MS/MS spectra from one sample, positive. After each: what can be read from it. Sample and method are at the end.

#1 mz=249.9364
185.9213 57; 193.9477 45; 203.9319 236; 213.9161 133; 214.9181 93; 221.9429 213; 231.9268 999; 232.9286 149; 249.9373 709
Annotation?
Reads as inorganic or metal-containing ion. Elutes at 1.2 min.

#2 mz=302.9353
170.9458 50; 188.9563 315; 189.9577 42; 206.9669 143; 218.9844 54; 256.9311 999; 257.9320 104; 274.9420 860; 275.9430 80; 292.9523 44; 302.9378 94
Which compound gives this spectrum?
Reads as inorganic or metal-containing ion. Elutes at 1.2 min.

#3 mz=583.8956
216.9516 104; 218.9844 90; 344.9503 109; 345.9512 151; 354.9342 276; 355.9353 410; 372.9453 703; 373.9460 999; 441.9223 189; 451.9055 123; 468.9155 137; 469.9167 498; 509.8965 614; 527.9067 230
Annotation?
Reads as inorganic or metal-containing ion. Elutes at 1.2 min.

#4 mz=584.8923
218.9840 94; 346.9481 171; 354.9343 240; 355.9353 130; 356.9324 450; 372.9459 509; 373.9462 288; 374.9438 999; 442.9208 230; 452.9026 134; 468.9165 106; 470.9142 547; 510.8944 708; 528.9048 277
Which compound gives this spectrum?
Reads as inorganic or metal-containing ion. Elutes at 1.2 min.

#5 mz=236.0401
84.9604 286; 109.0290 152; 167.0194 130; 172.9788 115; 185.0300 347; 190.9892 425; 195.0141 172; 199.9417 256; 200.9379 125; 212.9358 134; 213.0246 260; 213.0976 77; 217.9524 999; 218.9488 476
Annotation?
Fragments with one fitting formula: 109.0290 C6H5O2+. No formula scored well. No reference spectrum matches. Elutes at 1.1 min.

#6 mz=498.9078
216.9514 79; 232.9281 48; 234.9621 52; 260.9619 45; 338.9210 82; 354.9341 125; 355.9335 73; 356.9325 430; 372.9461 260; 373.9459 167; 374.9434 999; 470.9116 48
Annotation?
Reads as inorganic or metal-containing ion. Elutes at 1.2 min.

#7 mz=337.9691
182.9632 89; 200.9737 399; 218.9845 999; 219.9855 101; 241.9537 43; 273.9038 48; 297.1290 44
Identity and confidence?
Reads as inorganic or metal-containing ion. Elutes at 1.2 min.

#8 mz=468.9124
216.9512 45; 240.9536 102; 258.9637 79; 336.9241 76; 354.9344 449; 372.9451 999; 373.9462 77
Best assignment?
Reads as inorganic or metal-containing ion. Elutes at 1.1 min.

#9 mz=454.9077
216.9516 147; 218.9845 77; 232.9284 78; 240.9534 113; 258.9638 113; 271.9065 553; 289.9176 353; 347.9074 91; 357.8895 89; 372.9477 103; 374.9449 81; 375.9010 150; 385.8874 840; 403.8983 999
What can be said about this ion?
Reads as inorganic or metal-containing ion. Elutes at 1.2 min.

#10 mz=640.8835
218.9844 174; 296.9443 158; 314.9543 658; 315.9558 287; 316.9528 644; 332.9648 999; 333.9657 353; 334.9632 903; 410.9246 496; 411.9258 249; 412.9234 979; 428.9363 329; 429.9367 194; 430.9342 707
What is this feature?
Reads as inorganic or metal-containing ion. Elutes at 1.2 min.

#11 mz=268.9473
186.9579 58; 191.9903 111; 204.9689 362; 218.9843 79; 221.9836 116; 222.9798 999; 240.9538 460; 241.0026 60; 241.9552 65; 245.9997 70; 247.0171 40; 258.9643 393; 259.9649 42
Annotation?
Reads as inorganic or metal-containing ion. Elutes at 1.1 min.

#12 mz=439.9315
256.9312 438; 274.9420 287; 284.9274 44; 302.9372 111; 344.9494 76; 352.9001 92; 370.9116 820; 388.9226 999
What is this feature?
Reads as inorganic or metal-containing ion. Elutes at 1.1 min.

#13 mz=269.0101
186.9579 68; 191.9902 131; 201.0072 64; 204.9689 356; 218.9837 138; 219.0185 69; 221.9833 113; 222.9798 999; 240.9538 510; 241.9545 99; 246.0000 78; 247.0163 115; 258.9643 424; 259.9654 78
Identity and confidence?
Reads as inorganic or metal-containing ion. Elutes at 1.1 min.

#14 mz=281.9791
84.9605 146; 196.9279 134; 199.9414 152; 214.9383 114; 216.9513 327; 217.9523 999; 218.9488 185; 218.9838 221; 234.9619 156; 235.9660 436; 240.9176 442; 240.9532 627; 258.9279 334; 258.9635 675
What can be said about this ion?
Reads as inorganic or metal-containing ion. Elutes at 1.2 min.

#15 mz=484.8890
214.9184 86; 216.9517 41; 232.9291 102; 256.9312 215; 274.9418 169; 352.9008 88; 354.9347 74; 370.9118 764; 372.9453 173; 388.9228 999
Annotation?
Reads as inorganic or metal-containing ion. Elutes at 1.2 min.

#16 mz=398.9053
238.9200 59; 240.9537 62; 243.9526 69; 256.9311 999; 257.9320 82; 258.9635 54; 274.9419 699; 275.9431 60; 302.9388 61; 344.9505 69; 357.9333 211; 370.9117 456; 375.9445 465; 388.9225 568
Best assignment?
Reads as inorganic or metal-containing ion. Elutes at 1.1 min.

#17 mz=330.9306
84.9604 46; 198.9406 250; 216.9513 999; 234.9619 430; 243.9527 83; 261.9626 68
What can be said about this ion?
Reads as inorganic or metal-containing ion. Elutes at 1.2 min.

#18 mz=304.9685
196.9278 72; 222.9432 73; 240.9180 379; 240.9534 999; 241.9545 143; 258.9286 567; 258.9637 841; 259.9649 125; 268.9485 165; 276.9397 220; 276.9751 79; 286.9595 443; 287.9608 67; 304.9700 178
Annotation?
Reads as inorganic or metal-containing ion. Elutes at 1.2 min.

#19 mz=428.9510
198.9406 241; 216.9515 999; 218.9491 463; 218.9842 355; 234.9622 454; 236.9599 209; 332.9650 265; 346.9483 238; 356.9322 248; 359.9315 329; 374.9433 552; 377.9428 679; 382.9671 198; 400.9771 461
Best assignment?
Reads as inorganic or metal-containing ion. Elutes at 1.2 min.

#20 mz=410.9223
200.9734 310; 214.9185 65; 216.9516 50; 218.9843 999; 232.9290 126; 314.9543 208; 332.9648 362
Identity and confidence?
Reads as inorganic or metal-containing ion. Elutes at 1.2 min.

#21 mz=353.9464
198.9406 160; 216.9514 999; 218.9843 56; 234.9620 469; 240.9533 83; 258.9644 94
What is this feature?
Reads as inorganic or metal-containing ion. Elutes at 1.1 min.

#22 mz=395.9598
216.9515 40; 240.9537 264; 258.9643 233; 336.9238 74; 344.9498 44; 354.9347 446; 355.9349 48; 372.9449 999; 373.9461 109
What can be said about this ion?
Reads as inorganic or metal-containing ion. Elutes at 1.1 min.

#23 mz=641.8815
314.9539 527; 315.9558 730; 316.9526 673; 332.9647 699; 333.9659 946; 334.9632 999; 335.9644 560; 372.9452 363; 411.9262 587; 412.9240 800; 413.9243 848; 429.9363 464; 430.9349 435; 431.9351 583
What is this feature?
Reads as inorganic or metal-containing ion. Elutes at 1.2 min.

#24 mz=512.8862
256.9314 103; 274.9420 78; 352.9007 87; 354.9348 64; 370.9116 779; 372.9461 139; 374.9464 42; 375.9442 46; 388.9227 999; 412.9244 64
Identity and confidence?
Reads as inorganic or metal-containing ion. Elutes at 1.2 min.

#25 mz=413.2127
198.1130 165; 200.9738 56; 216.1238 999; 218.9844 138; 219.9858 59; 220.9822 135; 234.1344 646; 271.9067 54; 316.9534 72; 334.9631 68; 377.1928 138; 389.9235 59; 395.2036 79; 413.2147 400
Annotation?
Ion C16H33N2O10+, likely [M+H]+ of C16H32N2O10; structure open. A better scan would help confirm this. Elutes at 1.2 min.
Peaks: m/z 198.1130 C10H16NO3+; m/z 216.1238 C10H18NO4+; m/z 234.1344 C10H20NO5+; m/z 377.1928 C16H29N2O8+; m/z 395.2036 C16H31N2O9+; m/z 413.2147 C16H33N2O10+ (precursor)

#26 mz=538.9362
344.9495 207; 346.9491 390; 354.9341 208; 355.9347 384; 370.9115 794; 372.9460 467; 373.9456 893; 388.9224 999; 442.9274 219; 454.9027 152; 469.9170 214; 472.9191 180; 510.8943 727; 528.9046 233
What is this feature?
Reads as inorganic or metal-containing ion. Elutes at 1.2 min.

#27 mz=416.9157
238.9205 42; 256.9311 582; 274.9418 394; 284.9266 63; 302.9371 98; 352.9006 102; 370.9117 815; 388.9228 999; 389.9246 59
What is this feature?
Reads as inorganic or metal-containing ion. Elutes at 1.2 min.

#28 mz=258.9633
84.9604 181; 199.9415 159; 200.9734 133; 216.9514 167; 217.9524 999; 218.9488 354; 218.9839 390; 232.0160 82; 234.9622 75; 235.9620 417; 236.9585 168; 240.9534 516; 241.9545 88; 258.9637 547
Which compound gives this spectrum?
Reads as inorganic or metal-containing ion. Elutes at 1.2 min.

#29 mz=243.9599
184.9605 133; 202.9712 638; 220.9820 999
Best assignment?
Reads as inorganic or metal-containing ion. Elutes at 1.2 min.

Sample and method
Source given for the study: cereal vinegar sediment (food)
MS platform: Q Exactive HF-X
Extract: 80% methanol
Material: cereal vinegar sediment
Method: positive mode, HSS T3, Q Exactive HF-X
Dataset: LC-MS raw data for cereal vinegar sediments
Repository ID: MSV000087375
